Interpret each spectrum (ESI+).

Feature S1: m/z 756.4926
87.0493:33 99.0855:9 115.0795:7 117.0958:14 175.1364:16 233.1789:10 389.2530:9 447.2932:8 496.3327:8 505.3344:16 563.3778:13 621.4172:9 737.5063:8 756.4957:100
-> Best ion formula, uncertain: C40H70NO12+. This scan alone may not settle the call. RT 581 s.
Peak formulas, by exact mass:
- m/z 756.4957 C40H70NO12+ (precursor)
- m/z 621.4172 C39H57O6+ (loss of CH13NO6)
- m/z 563.3778 C29H55O10+ (loss of C11H15NO2)
- m/z 496.3327 C27H46NO7+

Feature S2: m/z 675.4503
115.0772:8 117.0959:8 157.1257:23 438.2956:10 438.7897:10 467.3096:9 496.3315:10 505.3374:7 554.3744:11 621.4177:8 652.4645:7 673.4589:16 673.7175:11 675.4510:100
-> Losses from the precursor: 3 H2O to 621.4177. RT 583 s.

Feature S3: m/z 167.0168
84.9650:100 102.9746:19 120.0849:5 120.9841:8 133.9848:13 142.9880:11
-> Likely inorganic or metal-containing ion. RT 322 s.

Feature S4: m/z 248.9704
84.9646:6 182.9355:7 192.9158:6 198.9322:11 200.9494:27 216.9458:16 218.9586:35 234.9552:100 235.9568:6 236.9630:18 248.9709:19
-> Likely inorganic or metal-containing ion. RT 21 s.

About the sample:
Instrument: impact
Sample metadata: run type: blank; method: LC-MS C18 positive ESI, maXis Impact
MassIVE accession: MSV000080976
